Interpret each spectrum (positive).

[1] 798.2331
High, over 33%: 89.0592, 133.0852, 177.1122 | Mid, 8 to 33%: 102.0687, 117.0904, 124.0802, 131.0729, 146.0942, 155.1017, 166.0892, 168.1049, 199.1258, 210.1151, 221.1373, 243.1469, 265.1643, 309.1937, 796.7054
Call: Low-mass fragments fit 89.0592 C4H9O2+. tR 4.2 min.

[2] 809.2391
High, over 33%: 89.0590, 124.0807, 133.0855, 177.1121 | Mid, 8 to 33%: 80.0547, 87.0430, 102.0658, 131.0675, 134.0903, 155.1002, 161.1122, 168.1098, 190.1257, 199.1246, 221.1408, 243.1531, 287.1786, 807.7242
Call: Low-mass fragments fit 89.0590 C4H9O2+, 87.0430 C4H7O2+. tR 4.3 min.

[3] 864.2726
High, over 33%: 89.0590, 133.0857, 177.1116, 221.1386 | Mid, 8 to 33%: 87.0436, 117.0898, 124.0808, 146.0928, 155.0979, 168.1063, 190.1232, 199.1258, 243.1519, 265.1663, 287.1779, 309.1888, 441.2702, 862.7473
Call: Low-mass fragments fit 89.0590 C4H9O2+, 87.0436 C4H7O2+. tR 4.3 min.

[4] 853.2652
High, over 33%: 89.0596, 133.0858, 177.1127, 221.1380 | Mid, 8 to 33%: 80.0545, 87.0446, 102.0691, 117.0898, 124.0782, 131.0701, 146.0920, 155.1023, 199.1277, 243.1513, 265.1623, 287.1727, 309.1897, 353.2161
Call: Low-mass fragments fit 89.0596 C4H9O2+, 87.0446 C4H7O2+. tR 4.3 min.

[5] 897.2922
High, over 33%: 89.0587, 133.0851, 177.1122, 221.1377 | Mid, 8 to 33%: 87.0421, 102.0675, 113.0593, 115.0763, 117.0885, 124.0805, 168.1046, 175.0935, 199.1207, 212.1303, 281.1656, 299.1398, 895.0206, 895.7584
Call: Low-mass fragments fit 115.0763 C6H11O2+, 89.0587 C4H9O2+. tR 4.3 min.

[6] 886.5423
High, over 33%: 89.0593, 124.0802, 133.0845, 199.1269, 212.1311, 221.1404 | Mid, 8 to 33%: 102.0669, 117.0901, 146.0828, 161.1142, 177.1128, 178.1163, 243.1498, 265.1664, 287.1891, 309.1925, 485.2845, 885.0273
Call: Low-mass fragments fit 89.0593 C4H9O2+. tR 4.3 min.

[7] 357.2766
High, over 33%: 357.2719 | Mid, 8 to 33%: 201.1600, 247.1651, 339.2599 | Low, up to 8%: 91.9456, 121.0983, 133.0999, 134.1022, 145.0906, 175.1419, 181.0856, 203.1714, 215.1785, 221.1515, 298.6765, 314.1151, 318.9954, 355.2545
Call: Ion formula probably C19H37N2O4+. This spectrum alone may not be enough to confirm it. tR 4.4 min.

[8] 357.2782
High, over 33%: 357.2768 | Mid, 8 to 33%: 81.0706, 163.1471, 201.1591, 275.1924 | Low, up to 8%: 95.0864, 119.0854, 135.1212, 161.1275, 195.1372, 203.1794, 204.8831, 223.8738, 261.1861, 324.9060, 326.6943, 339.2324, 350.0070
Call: Ion formula probably C24H37O2+. tR 4.4 min.

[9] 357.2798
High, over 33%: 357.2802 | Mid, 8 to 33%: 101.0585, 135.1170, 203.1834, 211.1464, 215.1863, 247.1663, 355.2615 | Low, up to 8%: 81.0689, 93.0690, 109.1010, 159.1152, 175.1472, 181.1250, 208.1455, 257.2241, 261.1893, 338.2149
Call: Composition C24H37O2+; not identified further. tR 4.4 min.

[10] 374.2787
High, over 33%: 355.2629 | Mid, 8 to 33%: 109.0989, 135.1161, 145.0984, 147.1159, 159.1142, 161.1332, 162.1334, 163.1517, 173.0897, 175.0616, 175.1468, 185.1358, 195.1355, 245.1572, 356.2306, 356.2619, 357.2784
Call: Low-mass fragments fit 161.1332 C12H17+. tR 4.4 min.

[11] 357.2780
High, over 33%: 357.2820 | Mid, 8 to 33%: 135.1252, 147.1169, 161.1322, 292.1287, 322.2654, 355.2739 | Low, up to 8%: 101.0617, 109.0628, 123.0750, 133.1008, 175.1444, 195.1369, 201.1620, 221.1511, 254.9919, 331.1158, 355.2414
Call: Ion formula probably C24H37O2+. tR 4.4 min.

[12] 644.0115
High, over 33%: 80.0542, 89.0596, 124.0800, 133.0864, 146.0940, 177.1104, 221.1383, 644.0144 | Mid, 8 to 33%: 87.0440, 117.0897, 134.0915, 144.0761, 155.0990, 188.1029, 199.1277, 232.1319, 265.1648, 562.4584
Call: Low-mass fragments fit 144.0761 C5H10N3O2+, 89.0596 C4H9O2+, 87.0440 C4H7O2+. tR 4.4 min.

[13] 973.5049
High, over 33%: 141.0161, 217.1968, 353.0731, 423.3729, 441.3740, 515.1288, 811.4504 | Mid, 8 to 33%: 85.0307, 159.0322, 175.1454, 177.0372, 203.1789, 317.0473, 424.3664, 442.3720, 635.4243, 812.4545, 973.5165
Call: Ion formula probably C48H77O20+. (p = 0.80). tR 4.5 min.
Candidates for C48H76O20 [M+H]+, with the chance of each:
- CC1(C)CCC2(C(=O)OC3OC(CO)C(O)C(O)C3O)CCC3(C)C(=CCC4C5(C)CCC(OC6OC(CO)C(O)C(OC7OC(C(=O)O)C(O)C(O)C7O)C6O)C(C)(CO)C5CCC43C)C2C1 15%
- CC1(C)CCC2(C(=O)O)CCC3(C)C(=CCC4C5(C)CCC(OC6OC(CO)C(O)C(OC7OC(CO)C(O)C(OC8OC(C(=O)O)C(O)C(O)C8O)C7O)C6O)C(C)(CO)C5CCC43C)C2C1 6%
- CC1(C)CCC2(C(=O)O)CCC3(C)C(=CCC4C5(C)CC(O)C(OC6OC(C(=O)O)C(O)C(OC7OC(CO)C(O)C(OC8OC(CO)C(O)C(O)C8O)C7O)C6O)C(C)(C)C5CCC43C)C2C1 5%
- not listed 74%
Peak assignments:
- 203.1789 = C15H23+
- 217.1968 = C16H25+
- 353.0731 = C12H17O12+
- 441.3740 = C30H49O2+
- 515.1288 = C36H19O4+
- 811.4504 = C42H67O15+ (C6H10O5 lost)

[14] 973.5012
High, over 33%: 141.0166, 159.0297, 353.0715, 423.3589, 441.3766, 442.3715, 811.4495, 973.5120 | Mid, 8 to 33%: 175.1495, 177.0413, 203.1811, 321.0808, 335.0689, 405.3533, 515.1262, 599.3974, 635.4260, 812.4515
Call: Ion formula probably C48H77O20+. A better scan would help confirm this. (p = 0.78). tR 4.5 min.
Candidates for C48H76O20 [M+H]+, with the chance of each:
- CC1(C)CCC2(C(=O)OC3OC(CO)C(O)C(O)C3O)CCC3(C)C(=CCC4C5(C)CCC(OC6OC(CO)C(O)C(OC7OC(C(=O)O)C(O)C(O)C7O)C6O)C(C)(CO)C5CCC43C)C2C1 11%
- CC1(C)CCC2(C(=O)O)CCC3(C)C(=CCC4C5(C)CCC(OC6OC(CO)C(O)C(OC7OC(CO)C(O)C(OC8OC(C(=O)O)C(O)C(O)C8O)C7O)C6O)C(C)(CO)C5CCC43C)C2C1 5%
- CC1(C)CCC2(C(=O)O)CCC3(C)C(=CCC4C5(C)CC(O)C(OC6OC(C(=O)O)C(O)C(OC7OC(CO)C(O)C(OC8OC(CO)C(O)C(O)C8O)C7O)C6O)C(C)(C)C5CCC43C)C2C1 3%
- not listed 81%
Peak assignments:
- 159.0297 = C6H7O5+
- 175.1495 = C13H19+
- 203.1811 = C15H23+
- 321.0808 = C12H17O10+
- 353.0715 = C12H17O12+
- 405.3533 = C30H45+
- 635.4260 = C40H59O6+
- 811.4495 = C42H67O15+ (C6H10O5 lost)
- 973.5120 = C48H77O20+ precursor

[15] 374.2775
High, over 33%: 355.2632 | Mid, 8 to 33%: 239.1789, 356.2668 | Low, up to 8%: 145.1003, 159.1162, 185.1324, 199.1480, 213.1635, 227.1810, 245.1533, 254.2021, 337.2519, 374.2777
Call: Tentative formulas, best first: C22H36N3O2+ 0.20. tR 4.5 min.

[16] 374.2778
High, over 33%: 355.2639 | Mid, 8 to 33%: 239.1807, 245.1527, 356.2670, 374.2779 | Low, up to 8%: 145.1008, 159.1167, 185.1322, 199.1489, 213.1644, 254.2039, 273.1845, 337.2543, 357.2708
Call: Tentative formulas, best first: C22H36N3O2+ 0.69. The first would be C22H35N3O2 as [M+H]+. Under C22H36N3O2+: fragments: 273.1845 C18H25O2+, 245.1527 C16H21O2+, 239.1807 C18H23+, 213.1644 C16H21+, 199.1489 C15H19+, 185.1322 C14H17+, 159.1167 C12H15+, 145.1008 C11H13+. tR 4.6 min.

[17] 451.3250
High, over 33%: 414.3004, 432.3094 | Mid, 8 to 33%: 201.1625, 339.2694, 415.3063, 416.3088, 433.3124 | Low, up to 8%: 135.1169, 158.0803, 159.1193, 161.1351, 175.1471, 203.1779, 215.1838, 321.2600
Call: Glycoursodeoxycholic acid, CC(CCC(=O)NCC(=O)O)C1CCC2C3C(O)CC4CC(O)CCC4(C)C3CCC12C or a close isomer (C26H43NO5, [M+H]+). Class: Steroids and steroid derivatives. The selected precursor is its M+1 isotope peak. (p = 0.93). tR 4.6 min.

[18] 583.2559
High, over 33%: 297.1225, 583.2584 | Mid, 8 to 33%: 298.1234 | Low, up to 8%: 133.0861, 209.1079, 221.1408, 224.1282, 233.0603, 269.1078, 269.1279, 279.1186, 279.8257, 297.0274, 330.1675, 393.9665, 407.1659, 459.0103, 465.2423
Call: Ion C33H35N4O6+, likely [M+H]+ of C33H34N4O6; structure open. (p = 0.73). tR 4.7 min.
Peak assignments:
- 209.1079 = C14H13N2+
- 224.1282 = C12H18NO3+
- 233.0603 = C16H9O2+
- 269.1078 = C19H13N2+
- 269.1279 = C16H17N2O2+
- 279.1186 = C22H15+
- 297.1225 = C17H17N2O3+
- 407.1659 = C28H23O3+ (C5H12N4O3 lost)
- 583.2584 = C33H35N4O6+ precursor

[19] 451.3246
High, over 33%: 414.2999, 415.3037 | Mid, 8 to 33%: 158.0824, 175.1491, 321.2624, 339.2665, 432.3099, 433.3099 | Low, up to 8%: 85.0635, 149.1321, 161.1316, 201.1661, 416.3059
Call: Glycoursodeoxycholic acid, CC(CCC(=O)NCC(=O)O)C1CCC2C3C(O)CC4CC(O)CCC4(C)C3CCC12C or a close isomer (C26H43NO5, [M+H]+). Class: Steroids and steroid derivatives. The selected precursor is its M+1 isotope peak. (p = 0.92). tR 4.7 min.

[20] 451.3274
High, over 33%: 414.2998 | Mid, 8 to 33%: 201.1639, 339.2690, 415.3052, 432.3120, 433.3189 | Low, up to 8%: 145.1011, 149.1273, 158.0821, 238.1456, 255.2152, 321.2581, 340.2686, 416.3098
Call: Likely Glycoursodeoxycholic acid, CC(CCC(=O)NCC(=O)O)C1CCC2C3C(O)CC4CC(O)CCC4(C)C3CCC12C or a close isomer (C26H43NO5, [M+H]+). The selected precursor is its M+1 isotope peak. (p = 0.70). tR 4.7 min.

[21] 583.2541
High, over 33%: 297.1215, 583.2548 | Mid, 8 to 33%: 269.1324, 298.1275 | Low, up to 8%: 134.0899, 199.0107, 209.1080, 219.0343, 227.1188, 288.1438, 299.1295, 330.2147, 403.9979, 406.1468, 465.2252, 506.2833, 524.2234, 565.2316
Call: Ion formula probably C33H35N4O6+. (p = 0.73). tR 4.7 min.
Peak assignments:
- 199.0107 = C5H3N4O5+
- 209.1080 = C14H13N2+
- 227.1188 = C14H15N2O+
- 269.1324 = C21H17+
- 288.1438 = C13H22NO6+
- 583.2548 = C33H35N4O6+ precursor

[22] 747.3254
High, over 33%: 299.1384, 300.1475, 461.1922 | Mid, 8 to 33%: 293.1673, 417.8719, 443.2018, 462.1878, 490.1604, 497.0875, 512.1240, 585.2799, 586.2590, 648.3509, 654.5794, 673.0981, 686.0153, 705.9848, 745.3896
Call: Ion formula probably C39H47N4O11+. A better scan would help confirm this. (p = 0.72). tR 4.8 min.
Candidates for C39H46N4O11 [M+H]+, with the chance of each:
- C=CC1=C(C)C(=Cc2[nH]c(Cc3[nH]c(C=C4NC(=O)C(C)=C4C=C)c(C)c3CCC(=O)OCC3OC(O)C(O)C(O)C3O)c(CCC(=O)O)c2C)NC1=O 25%
- C=CC1=C(C)C(=Cc2[nH]c(Cc3[nH]c(C=C4NC(=O)C(C)=C4C=C)c(C)c3CCC(=O)O)c(CCC(=O)OC3OC(CO)C(O)C(O)C3O)c2C)NC1=O 13%
- not listed 62%
Peak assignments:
- 293.1673 = C19H21N2O+
- 299.1384 = C17H19N2O3+
- 461.1922 = C23H29N2O8+
- 490.1604 = C26H24N3O7+

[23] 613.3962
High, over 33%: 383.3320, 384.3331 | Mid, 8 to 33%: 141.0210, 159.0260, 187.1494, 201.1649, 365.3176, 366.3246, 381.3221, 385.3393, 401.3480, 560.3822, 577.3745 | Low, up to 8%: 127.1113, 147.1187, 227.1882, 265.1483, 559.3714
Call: Ion formula probably C33H57O10+. A better scan would help confirm this. (p = 0.90). tR 4.8 min.
Candidates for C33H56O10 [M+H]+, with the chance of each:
- cholestane-3,7,12,25-tetrol-3-glucuronide, CC(CCCC(C)(C)O)C1CCC2C3C(O)CC4CC(OC5OC(C(=O)O)C(O)C(O)C5O)CCC4(C)C3CC(O)C12C 12%
- not listed 88%
Peak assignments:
- 127.1113 = C8H15O+
- 187.1494 = C14H19+
- 201.1649 = C15H21+
- 383.3320 = C27H43O+
- 577.3745 = C33H53O8+ (2 H2O lost)

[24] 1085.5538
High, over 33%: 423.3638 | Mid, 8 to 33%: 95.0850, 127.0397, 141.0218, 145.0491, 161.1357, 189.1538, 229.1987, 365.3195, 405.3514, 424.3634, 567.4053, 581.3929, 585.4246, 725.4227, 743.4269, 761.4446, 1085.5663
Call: Tentatively CC1=C(O)C(=O)CC(OC2CC(C)(C)CC3C4=CCC5C6(C)CCC(OC7OC(C(=O)O)C(O)C(O)C7OC7OC(CO)C(O)C(O)C7OC7OC(CO)C(O)C(O)C7O)C(C)(CO)C6CCC5(C)C4(C)CCC23C)O1 or a related isomer (C54H84O22, [M+H]+). Class: Prenol lipids. (p = 0.64). tR 4.8 min.
Candidates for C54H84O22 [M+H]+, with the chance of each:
- CC1=C(O)C(=O)CC(OC2CC(C)(C)CC3C4=CCC5C6(C)CCC(OC7OC(C(=O)O)C(O)C(O)C7OC7OC(CO)C(O)C(O)C7OC7OC(CO)C(O)C(O)C7O)C(C)(CO)C6CCC5(C)C4(C)CCC23C)O1 64%
- CC1=C(O)C(=O)CC(OC23CCC(C)(C)CC2C2=CCC4C5(C)CCC(OC6OC(C(=O)O)C(O)C(O)C6OC6OC(CO)C(O)C(O)C6OC6OC(CO)C(O)C(O)C6O)C(C)(CO)C5CCC4(C)C2(C)CC3C)O1 7%
- not listed 29%
Peak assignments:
- 95.0850 = C7H11+
- 127.0397 = C6H7O3+
- 145.0491 = C6H9O4+
- 365.3195 = C27H41+
- 405.3514 = C30H45+
- 423.3638 = C30H47O+
- 743.4269 = C38H63O14+
- 761.4446 = C42H65O12+
- 1085.5663 = C54H85O22+ precursor

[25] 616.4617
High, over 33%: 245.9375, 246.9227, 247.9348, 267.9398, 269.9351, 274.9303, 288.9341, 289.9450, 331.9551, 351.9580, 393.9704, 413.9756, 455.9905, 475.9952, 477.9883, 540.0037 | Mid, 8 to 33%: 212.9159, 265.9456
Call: Composition C30H66NO11+; not identified further. A better scan would help confirm this. Much of the strong signal is not assigned to this ion. tR 4.9 min.

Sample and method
Organism: Homo sapiens
Instrument: impact
Study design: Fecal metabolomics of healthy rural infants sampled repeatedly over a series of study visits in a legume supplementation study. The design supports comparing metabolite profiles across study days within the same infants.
This injection: time: day 6; clinical group: healthy; method: C18 reverse phase, ESI positive, Maxis Impact HD; material: feces; extract: ethanol-water (9:1)
Title: Malawi Legume Study
MassIVE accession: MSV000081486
